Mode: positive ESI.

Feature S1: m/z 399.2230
55.0549:5[C4H7+] 60.0448:6[C2H6NO+] 70.0654:100[C4H8N+] 71.0860:8[C5H11+] 72.0812:30[C4H10N+] 74.0603:6[C3H8NO+] 84.0445:7[C4H6NO+] 84.0809:49[C5H10N+] 86.0604:6[C4H8NO+] 86.0965:85[C5H12N+] 87.0553:7[C3H7N2O+] 101.0601:8[C5H9O2+] 110.0714:39[C5H8N3+] 111.0439:9[C6H7O2+] 114.0661:15[C4H8N3O+] 116.0706:45[C5H10NO2+] 120.0806:7[C8H10N+] 128.1071:64[C7H14NO+] 129.0541:17[C6H9O3+] 129.1026:14[C6H13N2O+] 129.1108:5 130.0865:7[C6H12NO2+] 136.0758:16[C8H10NO+] 140.0689:9 155.0812:6[C7H11N2O2+] 156.0770:26[C6H10N3O2+] 156.1021:8[C8H14NO2+] 163.0871:5[C9H11N2O+] 187.1075:65[C8H15N2O3+] 198.1233:50[C9H16N3O2+] 244.1293:66[C10H18N3O4+ (loss of C8H13NO2)] 245.1308:5 257.0768:5[C10H13N2O6+ (loss of C8H18N2)] 271.1083:5[C15H15N2O3+ (loss of C3H16N2O3)] 353.2195:7[C17H29N4O4+ (loss of CH2O2)] 399.2262:51[precursor]
-> Ion C18H31N4O6+, likely [M+H]+ of C18H30N4O6; structure open. Estimated probability 0.77. RT 1.6 min.

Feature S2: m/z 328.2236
55.0549:1 69.0703:3 70.0654:22[C4H8N+] 72.0810:32[C4H10N+] 84.0447:2 84.0809:10[C5H10N+] 86.0965:78[C5H12N+] 87.0997:4 89.0597:1 103.0389:3 107.0492:4 110.0713:2 111.0264:2 112.0756:3 114.0661:2 116.0706:100[C5H10NO2+] 117.0741:5 120.0809:2 127.0393:4[C6H7O3+] 130.0865:2 136.0757:12[C8H10NO+ (loss of C8H20N2O3)] 137.0795:1 168.0479:1 185.1648:57[C10H21N2O+ (loss of C6H9NO3)] 186.1685:8 213.1598:23[C11H21N2O2+ (loss of C5H9NO2)] 214.1627:3 264.0175:7 282.0283:7 311.1447:2
-> [M+H]+ of C16H29N3O4; a weak lead is Leu-Val-Pro, CC(C)CC(N)C(=O)NC(C(=O)N1CCCC1C(=O)O)C(C)C or something close to it. Likely class: Carboxylic acids and derivatives. Estimated probability 0.52. RT 1.6 min.
Ranked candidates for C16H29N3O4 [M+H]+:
- Ile-Val-Pro, CCC(C)C(N)C(=O)NC(C(=O)N1CCCC1C(=O)O)C(C)C 10%
- Val-Ile-Pro, CCC(C)C(NC(=O)C(N)C(C)C)C(=O)N1CCCC1C(=O)O 8%
- Leu-Val-Pro, CC(C)CC(N)C(=O)NC(C(=O)N1CCCC1C(=O)O)C(C)C 6%
- Val-Leu-Pro, CC(C)CC(NC(=O)C(N)C(C)C)C(=O)N1CCCC1C(=O)O 4%
- other 72%

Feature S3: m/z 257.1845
56.0500:3[C3H6N+] 58.0656:1[C3H8N+ (loss of C10H17NO3)] 69.0702:2[C5H9+ (loss of C8H16N2O3)] 70.0654:9[C4H8N+ (loss of C9H17NO3)] 72.0811:5[C4H10N+ (loss of C9H15NO3)] 74.0718:2 84.0810:9[C5H10N+ (loss of C8H15NO3)] 85.0649:3[C5H9O+ (loss of C8H16N2O2)] 86.0964:7[C5H12N+ (loss of C8H13NO3)] 89.0599:1 94.0650:1[C6H8N+ (loss of C7H17NO3)] 98.0965:20[C6H12N+ (loss of C7H13NO3)] 100.0756:1[C5H10NO+ (loss of C8H15NO2)] 110.0712:1 112.1120:4[C7H14N+ (loss of C6H11NO3)] 114.0665:1 116.0706:5[C5H10NO2+ (loss of C8H15NO)] 120.0806:1[C8H10N+ (loss of C5H15NO3)] 129.1387:5[C7H17N2+ (loss of C6H8O3)] 130.0862:1[C6H12NO2+ (loss of C7H13NO)] 133.0315:3 133.0859:1 136.0755:1[C8H10NO+ (loss of C5H15NO2)] 140.0694:1 140.1069:1[C8H14NO+ (loss of C5H11NO2)] 144.1014:1[C7H14NO2+ (loss of C6H11NO)] 149.0599:3 165.0530:1 166.0868:1 203.2226:1 211.1434:1[C11H19N2O2+ (loss of C2H6O)] 218.1183:1 238.1068:1 250.9387:1 251.0708:6 257.1859:100[precursor]
-> Tentative composition C13H25N2O3+. A better scan would help confirm this. Estimated probability 0.71. RT 1.6 min.

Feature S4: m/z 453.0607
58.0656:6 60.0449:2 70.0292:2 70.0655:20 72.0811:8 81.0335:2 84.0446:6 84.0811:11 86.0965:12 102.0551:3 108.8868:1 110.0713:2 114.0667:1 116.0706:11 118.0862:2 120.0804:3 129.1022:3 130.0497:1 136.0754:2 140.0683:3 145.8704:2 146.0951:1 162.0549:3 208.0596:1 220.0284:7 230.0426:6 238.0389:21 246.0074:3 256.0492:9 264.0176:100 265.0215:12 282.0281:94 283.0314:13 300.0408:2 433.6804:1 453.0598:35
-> Fragments with one fitting formula: 116.0706 C5H10NO2+, 86.0965 C5H12N+, 84.0811 C5H10N+, 84.0446 C4H6NO+, 72.0811 C4H10N+, 70.0655 C4H8N+, 58.0656 C3H8N+. RT 1.6 min.

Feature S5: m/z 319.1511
56.0500:1 60.0560:3 70.0655:2 72.0810:2 84.0809:1 86.0965:2 111.0554:3 113.0707:1 132.0444:3 140.0815:1 150.0549:1 187.0868:2 230.0923:2 231.0763:10[C12H11N2O3+ (loss of C2H8N4)] 232.0795:1 233.1397:8[C12H17N4O+ (loss of C2H2N2O2)] 234.1224:1 252.0235:1 259.1186:21[C13H15N4O2+ (loss of CH4N2O)] 260.1236:3 277.1291:100[C13H17N4O3+ (loss of CH2N2)] 278.1320:17 284.1138:5[C14H14N5O2+ (loss of H2O + NH3)] 285.1163:1 301.1424:2 302.1240:54[C14H16N5O3+ (loss of NH3)] 303.1270:10 319.1513:75[precursor]
-> Tentative composition C14H19N6O3+. Estimated probability 0.77. RT 1.6 min.

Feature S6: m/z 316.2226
55.0547:3 60.0449:1 70.0654:6[C4H8N+] 72.0811:100[C4H10N+] 73.0844:4 84.0809:4[C5H10N+] 86.0965:8[C5H12N+] 116.0706:19[C5H10NO2+] 118.0862:3 120.0809:3 129.1024:1 130.0863:1 136.0757:1 162.0549:1 171.1492:67[C9H19N2O+ (loss of C6H11NO3)] 172.1526:7 173.1286:10[C8H17N2O2+ (loss of C7H13NO2)] 199.1440:27[C10H19N2O2+ (loss of C5H11NO2)] 199.1806:1 200.1475:2 201.1234:1 217.1546:8[C10H21N2O3+ (loss of C5H9NO)] 218.1584:1 287.9975:2 299.1018:4
-> Likely CC(C)C(N)C(=O)NC(C(=O)NC(C(=O)O)C(C)C)C(C)C or a close isomer (C15H29N3O4, [M+H]+). Likely class: Polypeptides. Estimated probability 0.71. RT 1.6 min.
Ranked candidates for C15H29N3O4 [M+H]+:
- CC(C)C(N)C(=O)NC(C(=O)NC(C(=O)O)C(C)C)C(C)C 71%
- other 29%

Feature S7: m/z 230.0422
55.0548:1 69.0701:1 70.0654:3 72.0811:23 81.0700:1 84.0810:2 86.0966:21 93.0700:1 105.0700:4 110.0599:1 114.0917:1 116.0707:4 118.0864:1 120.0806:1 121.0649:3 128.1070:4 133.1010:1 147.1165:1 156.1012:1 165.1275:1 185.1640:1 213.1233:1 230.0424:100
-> Composition C10H9NNaO4+; not identified further. Another ion of the same compound would help confirm this. RT 1.6 min.

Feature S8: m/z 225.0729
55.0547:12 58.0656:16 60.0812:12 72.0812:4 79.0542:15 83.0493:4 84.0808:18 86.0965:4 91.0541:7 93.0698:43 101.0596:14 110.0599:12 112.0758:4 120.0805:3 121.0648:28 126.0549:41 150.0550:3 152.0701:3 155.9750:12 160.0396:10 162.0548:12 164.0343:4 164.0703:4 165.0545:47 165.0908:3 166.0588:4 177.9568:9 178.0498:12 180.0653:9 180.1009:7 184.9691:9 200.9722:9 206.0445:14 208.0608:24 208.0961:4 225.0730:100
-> Fragments with one fitting formula: 120.0805 C8H10N+, 93.0698 C7H9+, 83.0493 C5H7O+, 79.0542 C6H7+, 55.0547 C4H7+. RT 1.6 min.

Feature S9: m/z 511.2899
58.0657:4[C3H8N+] 70.0655:27[C4H8N+] 72.0810:12[C4H10N+] 84.0448:4[C4H6NO+] 84.0808:29[C5H10N+] 85.0285:3[C4H5O2+] 86.0604:3[C4H8NO+] 86.0964:13[C5H12N+] 102.0549:3[C4H8NO2+] 110.0712:5[C5H8N3+] 112.1120:65[C7H14N+] 112.1411:3 116.0705:16[C5H10NO2+] 129.1024:12[C6H13N2O+] 129.1386:61[C7H17N2+] 130.0499:3[C5H8NO3+] 136.0755:4[C8H10NO+] 156.0797:3 162.0546:4[C9H8NO2+] 184.1185:3 188.0685:2 213.1226:3[C10H17N2O3+] 230.0425:3 304.0797:3 331.1280:4[C17H19N2O5+ (loss of C11H20N2)] 347.1263:4 365.1517:3[C21H21N2O4+ (loss of C7H18N2O)] 366.1340:11[C21H20NO5+ (loss of C7H19N3)] 437.2063:15[C25H29N2O5+ (loss of C3H10N2)] 438.2090:4 486.4911:3 489.1674:3 495.2675:3 511.2917:100[precursor]
-> Tentative composition C28H39N4O5+. Estimated probability 0.66. RT 1.6 min.

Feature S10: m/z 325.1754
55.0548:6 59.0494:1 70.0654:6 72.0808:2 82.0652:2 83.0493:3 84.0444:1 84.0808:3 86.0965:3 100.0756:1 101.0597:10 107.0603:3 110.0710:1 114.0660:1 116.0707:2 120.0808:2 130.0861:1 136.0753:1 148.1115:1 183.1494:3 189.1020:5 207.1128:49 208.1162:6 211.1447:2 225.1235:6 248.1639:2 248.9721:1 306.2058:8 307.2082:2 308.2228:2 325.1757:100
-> Fragments with one fitting formula: 107.0603 C6H7N2+, 86.0965 C5H12N+, 84.0808 C5H10N+, 83.0493 C5H7O+, 70.0654 C4H8N+, 55.0548 C4H7+. Ranked ion formulas (unconfirmed): C16H25N2O5+ (82% of fragment height). RT 1.6 min.

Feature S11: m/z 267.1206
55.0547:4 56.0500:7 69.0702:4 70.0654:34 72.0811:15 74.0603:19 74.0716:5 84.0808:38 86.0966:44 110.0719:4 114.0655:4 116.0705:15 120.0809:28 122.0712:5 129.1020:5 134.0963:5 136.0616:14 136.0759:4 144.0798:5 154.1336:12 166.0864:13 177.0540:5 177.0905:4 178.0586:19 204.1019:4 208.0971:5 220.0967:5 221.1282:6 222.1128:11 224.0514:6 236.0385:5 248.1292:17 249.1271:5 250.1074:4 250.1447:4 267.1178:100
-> Fragments with one fitting formula: 154.1336 C8H16N3+, 136.0759 C8H10NO+, 134.0963 C9H12N+, 120.0809 C8H10N+, 116.0705 C5H10NO2+, 114.0655 C4H8N3O+, 86.0966 C5H12N+, 84.0808 C5H10N+, 74.0716 C2H8N3+, 74.0603 C3H8NO+, 72.0811 C4H10N+, 70.0654 C4H8N+, 69.0702 C5H9+, 56.0500 C3H6N+, 55.0547 C4H7+. RT 1.6 min.

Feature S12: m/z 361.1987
70.0654:36[C4H8N+] 72.0810:21[C4H10N+] 84.0445:12[C4H6NO+] 84.0809:65[C5H10N+] 85.0285:4[C4H5O2+] 86.0599:3 86.0966:69[C5H12N+] 102.0551:5[C4H8NO2+] 104.0530:3 110.0711:11 116.0707:32[C5H10NO2+] 120.0654:4 120.0813:4[C8H10N+] 128.0709:4[C6H10NO2+] 129.1023:11[C6H13N2O+] 130.0862:37[C6H12NO2+] 136.0757:6[C8H10NO+] 164.1073:14[C10H14NO+ (loss of C6H15NO6)] 166.1232:3 171.0917:4[C11H11N2+ (loss of C5H18O7)] 172.1330:5[C9H18NO2+ (loss of C7H11NO5)] 182.1177:10[C10H16NO2+ (loss of C6H13NO5)] 199.1799:6[C11H23N2O+ (loss of C5H6O6)] 200.1280:100[C10H18NO3+ (loss of C6H11NO4)] 201.1313:16 218.1387:16[C10H20NO4+ (loss of C6H9NO3)] 229.1552:6[C11H21N2O3+ (loss of C5H8O4)] 232.1546:5[C11H22NO4+ (loss of C5H7NO3)] 284.0983:3 301.2130:22 307.1651:47[C16H23N2O4+ (loss of 3 H2O)] 308.1682:11 325.1757:40[C16H25N2O5+ (loss of 2 H2O)] 326.1774:6 343.1866:21[C16H27N2O6+ (loss of H2O)] 344.1912:5
-> Ion C16H29N2O7+, likely [M+H]+ of C16H28N2O7; structure open. Likely class: Carboxylic acids and derivatives. Estimated probability 0.86. RT 1.6 min.

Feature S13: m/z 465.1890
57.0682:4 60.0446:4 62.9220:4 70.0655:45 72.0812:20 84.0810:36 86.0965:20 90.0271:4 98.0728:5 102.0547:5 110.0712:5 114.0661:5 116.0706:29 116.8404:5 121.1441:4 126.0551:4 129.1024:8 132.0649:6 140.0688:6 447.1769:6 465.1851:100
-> Losses from the precursor: H2O to 447.1769. Fragments with one fitting formula: 132.0649 C5H10NO3+, 129.1024 C6H13N2O+, 126.0551 C6H8NO2+, 116.0706 C5H10NO2+, 110.0712 C5H8N3+, 102.0547 C4H8NO2+, 86.0965 C5H12N+, 84.0810 C5H10N+, 72.0812 C4H10N+, 70.0655 C4H8N+, 60.0446 C2H6NO+. Ranked ion formulas (unconfirmed): C21H30N4O6P+ (83% of fragment height); C23H25N6O5+ (83% of fragment height). RT 1.5 min.

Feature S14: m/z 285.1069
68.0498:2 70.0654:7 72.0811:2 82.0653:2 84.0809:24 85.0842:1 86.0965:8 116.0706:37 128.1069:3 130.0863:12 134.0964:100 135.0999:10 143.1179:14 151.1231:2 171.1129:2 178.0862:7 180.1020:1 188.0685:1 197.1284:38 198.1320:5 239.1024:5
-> Ranked ion formulas (unconfirmed): C12H17N2O6+ (89% of fragment height). If right, neutral C12H16N2O6, [M+H]+. Assuming C12H17N2O6+: main product ions: 239.1024 C11H15N2O4+, 197.1284 C10H17N2O2+, 178.0862 C10H12NO2+, 134.0964 C9H12N+, 130.0863 C6H12NO2+, 116.0706 C5H10NO2+, 86.0965 C5H12N+, 84.0809 C5H10N+, 70.0654 C4H8N+. RT 1.7 min.

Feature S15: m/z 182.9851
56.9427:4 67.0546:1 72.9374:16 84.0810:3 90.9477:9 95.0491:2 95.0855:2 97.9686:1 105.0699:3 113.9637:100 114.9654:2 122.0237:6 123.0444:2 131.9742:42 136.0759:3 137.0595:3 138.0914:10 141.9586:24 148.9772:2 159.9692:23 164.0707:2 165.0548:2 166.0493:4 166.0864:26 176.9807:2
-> Reads as inorganic or metal-containing ion. Estimated probability 0.80. RT 1.7 min.

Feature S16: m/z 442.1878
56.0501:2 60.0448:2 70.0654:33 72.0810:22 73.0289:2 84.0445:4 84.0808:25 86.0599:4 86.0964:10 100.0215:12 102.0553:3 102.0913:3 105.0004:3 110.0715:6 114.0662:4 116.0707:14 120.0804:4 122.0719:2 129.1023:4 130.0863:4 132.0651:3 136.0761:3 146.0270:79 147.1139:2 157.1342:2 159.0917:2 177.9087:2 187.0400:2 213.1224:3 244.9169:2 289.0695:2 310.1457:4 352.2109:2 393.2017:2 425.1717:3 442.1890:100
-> Fragments with one fitting formula: 116.0707 C5H10NO2+, 86.0964 C5H12N+, 84.0808 C5H10N+, 72.0810 C4H10N+, 70.0654 C4H8N+. RT 1.7 min.

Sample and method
Organism: Mus musculus
Mass spectrometer: Q Exactive
Preparation in this study: C18 reversed-phase UHPLC with Thermo Q Exactive, positive polarity LC-MS/MS.
Study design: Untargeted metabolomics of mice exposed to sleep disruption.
Treatment: sleep disruption (group not specified)
Strain: C57BL/6N
Method: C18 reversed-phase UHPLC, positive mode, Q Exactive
Study: ONR MouseStudy
